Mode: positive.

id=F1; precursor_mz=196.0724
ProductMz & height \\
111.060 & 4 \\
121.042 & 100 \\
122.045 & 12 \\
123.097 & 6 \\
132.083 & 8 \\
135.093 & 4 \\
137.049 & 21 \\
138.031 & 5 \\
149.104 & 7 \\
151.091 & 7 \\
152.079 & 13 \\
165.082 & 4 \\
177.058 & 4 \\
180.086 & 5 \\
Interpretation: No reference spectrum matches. Ranked ion formulas (unconfirmed): C6H15NO4P+ 0.11. Losses from the precursor: C2H5NO2 to 121.042. Retention 23 s.

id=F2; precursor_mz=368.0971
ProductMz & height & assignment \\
120.085 & 5 &  \\
152.077 & 4 &  \\
178.053 & 50 &  \\
179.048 & 6 & C13H7O+ \\
182.064 & 6 &  \\
183.066 & 4 & C9H11O4+ \\
184.048 & 4 &  \\
184.076 & 5 & C12H10NO+ \\
188.037 & 6 &  \\
202.102 & 4 &  \\
203.091 & 6 &  \\
206.045 & 100 & C10H8NO4+ \\
207.047 & 14 &  \\
217.107 & 5 &  \\
Interpretation: Likely formula C16H17NO9 ([M+H]+, ion C16H18NO9+). This scan alone may not settle the call. Confidence 0.92. Retention 30 s.
Chance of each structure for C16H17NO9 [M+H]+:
- Xanthurenate-8-O-glucoside, O=C(O)c1cc(O)c2cccc(OC3OC(CO)C(O)C(O)C3O)c2n1, p=0.15
- other, p=0.85

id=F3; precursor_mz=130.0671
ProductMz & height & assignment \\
102.049 & 1 &  \\
103.057 & 16 & C5H11S+ \\
104.061 & 2 &  \\
128.052 & 3 &  \\
130.067 & 100 & precursor \\
Interpretation: Ion formula probably C6H12NS+. This scan alone may not settle the call. Confidence 0.74. Retention 37 s.

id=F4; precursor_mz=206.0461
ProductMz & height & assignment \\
118.063 & 12 &  \\
131.994 & 7 &  \\
132.047 & 67 &  \\
132.085 & 7 &  \\
142.065 & 7 &  \\
144.087 & 9 &  \\
146.061 & 28 &  \\
160.041 & 21 & C9H6NO2+ \\
161.050 & 7 &  \\
178.049 & 100 & C9H8NO3+ \\
179.052 & 31 &  \\
188.072 & 7 &  \\
199.018 & 7 &  \\
206.045 & 7 & precursor \\
Interpretation: Ion formula probably C10H8NO4+. This scan alone may not settle the call. Confidence 0.66. Retention 52 s.
Chance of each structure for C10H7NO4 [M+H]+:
- xanthurenic acid, O=C(O)c1cc(O)c2cccc(O)c2n1, p=0.42
- 6-hydroxykynurenic acid, O=C(O)c1cc(=O)c2cc(O)ccc2[nH]1, p=0.03
- other, p=0.55

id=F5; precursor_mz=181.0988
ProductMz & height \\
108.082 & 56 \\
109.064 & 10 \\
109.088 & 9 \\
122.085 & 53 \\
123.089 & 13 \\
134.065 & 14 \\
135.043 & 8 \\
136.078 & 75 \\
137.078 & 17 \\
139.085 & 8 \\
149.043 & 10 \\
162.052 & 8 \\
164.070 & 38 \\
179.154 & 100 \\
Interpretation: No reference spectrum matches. Formula: undetermined. Losses from the precursor: CH3NO to 136.078. By mass alone: 108.082 C7H10N+. Retention 183 s.

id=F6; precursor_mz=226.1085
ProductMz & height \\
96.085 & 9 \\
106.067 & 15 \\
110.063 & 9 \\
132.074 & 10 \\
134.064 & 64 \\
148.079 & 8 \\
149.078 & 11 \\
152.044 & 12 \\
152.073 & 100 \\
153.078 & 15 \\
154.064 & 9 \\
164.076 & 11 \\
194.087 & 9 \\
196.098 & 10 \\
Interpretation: Ion formula probably C11H16NO4+. Much of the strong signal is not assigned to this ion. Retention 183 s.

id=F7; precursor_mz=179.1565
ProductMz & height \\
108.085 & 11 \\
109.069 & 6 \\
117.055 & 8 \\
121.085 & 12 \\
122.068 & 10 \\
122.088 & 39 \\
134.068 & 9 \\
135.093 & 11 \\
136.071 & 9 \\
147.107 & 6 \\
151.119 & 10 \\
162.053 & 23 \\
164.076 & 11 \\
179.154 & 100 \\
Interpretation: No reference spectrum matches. Formula: undetermined. Retention 185 s.

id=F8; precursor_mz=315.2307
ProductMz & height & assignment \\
105.075 & 32 &  \\
131.084 & 21 &  \\
133.101 & 15 & C10H13+ \\
145.101 & 26 & C11H13+ \\
147.119 & 35 &  \\
159.116 & 34 & C12H15+ \\
161.134 & 46 & C12H17+ \\
185.136 & 27 &  \\
199.150 & 19 & C15H19+ \\
225.162 & 14 &  \\
243.180 & 14 &  \\
255.211 & 100 & C19H27+ \\
256.215 & 32 &  \\
297.223 & 28 & C21H29O+ \\
Interpretation: Ion formula probably C21H31O2+. Possibly formed in the source. Confidence 0.54. Retention 216 s.

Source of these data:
Source given for the study: animalia
MS platform: maXis
Preparation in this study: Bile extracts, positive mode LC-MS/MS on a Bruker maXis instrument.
Material: bile
Method: positive mode LC-MS/MS, maXis
Project: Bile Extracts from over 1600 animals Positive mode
Keywords: Bile Acids, Animals, Bile Salts
